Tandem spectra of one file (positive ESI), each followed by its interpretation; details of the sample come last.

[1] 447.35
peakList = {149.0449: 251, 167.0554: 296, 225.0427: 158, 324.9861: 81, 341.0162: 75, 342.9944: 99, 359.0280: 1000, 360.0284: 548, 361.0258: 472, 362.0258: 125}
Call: Likely siloxane background ion. (p = 0.95). Retention 160 s.

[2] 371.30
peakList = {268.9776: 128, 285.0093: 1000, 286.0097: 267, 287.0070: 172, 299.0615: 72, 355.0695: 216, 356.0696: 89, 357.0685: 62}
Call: Likely siloxane background ion. (p = 0.95). Retention 160 s.

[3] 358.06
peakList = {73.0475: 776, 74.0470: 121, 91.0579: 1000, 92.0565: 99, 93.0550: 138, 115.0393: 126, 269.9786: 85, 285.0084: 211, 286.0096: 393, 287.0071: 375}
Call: By mass alone: 115.0393 C5H7O3+, 93.0550 C3H9O3+. Retention 160 s.

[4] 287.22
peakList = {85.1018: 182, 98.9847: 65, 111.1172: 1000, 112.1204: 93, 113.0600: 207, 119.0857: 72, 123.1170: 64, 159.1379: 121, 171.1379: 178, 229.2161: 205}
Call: By mass alone: 123.1170 C9H15+, 113.0600 C6H9O2+, 85.1018 C6H13+. Retention 161 s.

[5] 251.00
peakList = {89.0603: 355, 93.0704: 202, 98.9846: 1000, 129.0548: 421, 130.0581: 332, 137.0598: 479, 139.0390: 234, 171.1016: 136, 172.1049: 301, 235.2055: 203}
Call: Unknown. Retention 161 s.

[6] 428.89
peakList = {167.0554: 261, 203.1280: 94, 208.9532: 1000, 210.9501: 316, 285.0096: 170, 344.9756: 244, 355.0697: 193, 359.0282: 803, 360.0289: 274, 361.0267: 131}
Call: Likely metal adduct ion. (p = 0.80). Retention 161 s.

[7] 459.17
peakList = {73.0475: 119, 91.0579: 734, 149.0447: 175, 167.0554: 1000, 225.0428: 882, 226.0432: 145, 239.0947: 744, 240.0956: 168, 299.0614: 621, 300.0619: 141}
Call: Likely siloxane background ion. (p = 0.95). Retention 162 s.

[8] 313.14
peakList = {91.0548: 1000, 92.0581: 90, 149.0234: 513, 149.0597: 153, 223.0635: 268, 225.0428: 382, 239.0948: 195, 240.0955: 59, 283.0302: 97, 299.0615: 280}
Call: By mass alone: 91.0548 C7H7+. Possible markers: 91.0548 (benzyl or tropylium). Retention 162 s.

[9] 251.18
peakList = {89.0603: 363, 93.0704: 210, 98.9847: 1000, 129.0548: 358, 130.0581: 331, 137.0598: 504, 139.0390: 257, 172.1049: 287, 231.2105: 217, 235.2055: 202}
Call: By mass alone: 93.0704 C7H9+, 89.0603 C4H9O2+. Possible markers: 89.0603 (polyethylene glycol unit). Retention 162 s.

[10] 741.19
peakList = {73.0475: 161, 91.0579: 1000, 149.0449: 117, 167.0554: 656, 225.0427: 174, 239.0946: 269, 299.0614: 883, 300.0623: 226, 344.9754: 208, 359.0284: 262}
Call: Likely siloxane background ion. (p = 0.95). Retention 162 s.

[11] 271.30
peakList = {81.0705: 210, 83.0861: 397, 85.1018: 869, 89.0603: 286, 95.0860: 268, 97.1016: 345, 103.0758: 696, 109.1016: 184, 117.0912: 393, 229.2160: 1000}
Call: By mass alone: 85.1018 C6H13+. Retention 162 s.

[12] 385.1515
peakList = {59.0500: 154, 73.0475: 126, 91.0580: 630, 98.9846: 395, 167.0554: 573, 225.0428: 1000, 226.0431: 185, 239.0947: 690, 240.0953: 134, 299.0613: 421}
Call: By mass alone: 59.0500 C3H7O+. Retention 162 s.

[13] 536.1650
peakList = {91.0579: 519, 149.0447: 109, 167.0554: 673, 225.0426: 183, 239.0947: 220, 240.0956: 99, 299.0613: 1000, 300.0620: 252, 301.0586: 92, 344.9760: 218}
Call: Likely siloxane background ion. (p = 0.95). Retention 163 s.

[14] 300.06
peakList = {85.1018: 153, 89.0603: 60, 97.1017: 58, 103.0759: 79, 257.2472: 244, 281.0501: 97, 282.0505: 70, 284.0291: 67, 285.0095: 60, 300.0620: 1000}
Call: By mass alone: 97.1017 C7H13+, 89.0603 C4H9O2+, 85.1018 C6H13+. Possible markers: 89.0603 (polyethylene glycol unit). Retention 163 s.

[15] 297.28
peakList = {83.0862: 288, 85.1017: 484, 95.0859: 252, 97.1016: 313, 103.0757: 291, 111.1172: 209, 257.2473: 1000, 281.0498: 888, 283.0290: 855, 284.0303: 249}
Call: By mass alone: 111.1172 C8H15+, 103.0757 C5H11O2+, 97.1016 C7H13+, 95.0859 C7H11+, 85.1017 C6H13+, 83.0862 C6H11+. Retention 164 s.

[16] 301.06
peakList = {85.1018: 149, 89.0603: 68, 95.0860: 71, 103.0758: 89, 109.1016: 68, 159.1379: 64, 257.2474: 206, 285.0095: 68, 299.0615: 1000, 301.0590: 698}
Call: Likely siloxane background ion. (p = 0.95). Retention 164 s.

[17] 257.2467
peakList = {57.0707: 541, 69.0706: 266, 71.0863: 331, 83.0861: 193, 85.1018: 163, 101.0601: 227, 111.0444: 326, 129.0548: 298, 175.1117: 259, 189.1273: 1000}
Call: By mass alone: 101.0601 C5H9O2+, 85.1018 C6H13+, 83.0861 C6H11+, 71.0863 C5H11+, 69.0706 C5H9+, 57.0707 C4H9+. Retention 164 s.

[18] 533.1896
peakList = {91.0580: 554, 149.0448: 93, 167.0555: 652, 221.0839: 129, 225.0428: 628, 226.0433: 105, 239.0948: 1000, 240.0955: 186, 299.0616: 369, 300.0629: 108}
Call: Likely siloxane background ion. (p = 0.95). Retention 165 s.

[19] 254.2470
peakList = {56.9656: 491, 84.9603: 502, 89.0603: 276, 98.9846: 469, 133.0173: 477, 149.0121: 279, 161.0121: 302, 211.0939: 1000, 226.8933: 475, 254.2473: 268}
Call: Unassigned. Retention 165 s.

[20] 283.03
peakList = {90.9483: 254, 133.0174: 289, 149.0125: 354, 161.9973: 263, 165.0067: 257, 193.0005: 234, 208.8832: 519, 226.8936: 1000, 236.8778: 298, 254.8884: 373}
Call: Reads as calcium adduct ion (CaC9H13N3O3S+). (p = 0.59). Retention 165 s.

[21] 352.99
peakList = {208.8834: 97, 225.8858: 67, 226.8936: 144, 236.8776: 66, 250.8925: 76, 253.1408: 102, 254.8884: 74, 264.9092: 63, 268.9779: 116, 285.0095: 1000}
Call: Likely inorganic or metal-containing ion. (p = 0.80). Retention 168 s.

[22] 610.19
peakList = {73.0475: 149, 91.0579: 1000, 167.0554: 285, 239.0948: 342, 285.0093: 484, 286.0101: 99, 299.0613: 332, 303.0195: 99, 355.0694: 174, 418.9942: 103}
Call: Likely siloxane background ion. (p = 0.95). Retention 168 s.

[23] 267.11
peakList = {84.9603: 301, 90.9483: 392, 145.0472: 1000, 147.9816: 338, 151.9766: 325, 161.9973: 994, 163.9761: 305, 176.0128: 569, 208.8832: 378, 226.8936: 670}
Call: Unassigned. Retention 168 s.

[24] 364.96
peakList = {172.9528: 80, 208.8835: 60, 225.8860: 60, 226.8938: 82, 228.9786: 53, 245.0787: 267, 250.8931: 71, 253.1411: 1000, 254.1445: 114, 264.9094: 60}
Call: Likely inorganic or metal-containing ion. (p = 0.80). Retention 169 s.

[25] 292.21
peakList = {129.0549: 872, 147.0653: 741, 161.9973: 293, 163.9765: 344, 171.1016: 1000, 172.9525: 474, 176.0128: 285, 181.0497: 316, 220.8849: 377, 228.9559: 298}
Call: Unknown. Retention 170 s.

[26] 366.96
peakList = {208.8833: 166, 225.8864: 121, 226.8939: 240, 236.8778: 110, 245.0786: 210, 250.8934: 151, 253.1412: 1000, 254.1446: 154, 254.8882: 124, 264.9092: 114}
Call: Likely inorganic or metal-containing ion. (p = 0.80). Retention 170 s.

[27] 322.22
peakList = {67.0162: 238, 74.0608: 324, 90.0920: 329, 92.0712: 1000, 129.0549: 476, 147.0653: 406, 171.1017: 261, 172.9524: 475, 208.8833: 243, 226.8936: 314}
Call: By mass alone: 92.0712 C3H10NO2+, 90.0920 C4H12NO+, 74.0608 C3H8NO+. Retention 170 s.

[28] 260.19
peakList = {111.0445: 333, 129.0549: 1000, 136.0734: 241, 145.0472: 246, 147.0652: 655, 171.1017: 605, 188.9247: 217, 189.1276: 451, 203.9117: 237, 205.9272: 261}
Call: No annotation. Retention 170 s.

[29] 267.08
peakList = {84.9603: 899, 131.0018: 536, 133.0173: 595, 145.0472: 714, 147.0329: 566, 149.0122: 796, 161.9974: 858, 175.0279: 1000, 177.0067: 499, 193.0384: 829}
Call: No annotation. Retention 171 s.

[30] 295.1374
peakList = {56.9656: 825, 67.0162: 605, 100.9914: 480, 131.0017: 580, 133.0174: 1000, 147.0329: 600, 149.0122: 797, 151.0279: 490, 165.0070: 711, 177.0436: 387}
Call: No annotation. Retention 172 s.

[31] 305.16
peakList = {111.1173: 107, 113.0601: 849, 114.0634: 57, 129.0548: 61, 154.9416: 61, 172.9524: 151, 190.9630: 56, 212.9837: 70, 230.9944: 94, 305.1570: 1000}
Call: By mass alone: 129.0548 C6H9O3+, 113.0601 C6H9O2+, 111.1173 C8H15+. Retention 172 s.

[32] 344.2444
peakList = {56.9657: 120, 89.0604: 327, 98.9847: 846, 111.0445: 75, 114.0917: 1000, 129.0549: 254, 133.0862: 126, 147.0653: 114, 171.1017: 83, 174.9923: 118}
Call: By mass alone: 133.0862 C6H13O3+, 129.0549 C6H9O3+, 114.0917 C6H12NO+, 111.0445 C6H7O2+, 89.0604 C4H9O2+. Possible markers: 89.0604 (polyethylene glycol unit). Retention 172 s.

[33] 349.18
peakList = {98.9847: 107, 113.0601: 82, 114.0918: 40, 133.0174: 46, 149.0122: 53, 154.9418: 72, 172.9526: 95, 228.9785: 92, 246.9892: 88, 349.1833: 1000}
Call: By mass alone: 114.0918 C6H12NO+, 113.0601 C6H9O2+. Retention 172 s.

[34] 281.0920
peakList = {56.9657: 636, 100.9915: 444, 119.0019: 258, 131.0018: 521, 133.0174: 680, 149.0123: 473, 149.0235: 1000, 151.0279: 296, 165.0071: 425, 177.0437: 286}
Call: Unassigned. Retention 173 s.

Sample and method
Source: Theonella swinhoei
Mass spectrometer: Q Exactive
Preparation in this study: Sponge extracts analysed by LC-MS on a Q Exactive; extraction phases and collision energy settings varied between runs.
Project: Theonella swinhoei (white chemotype)
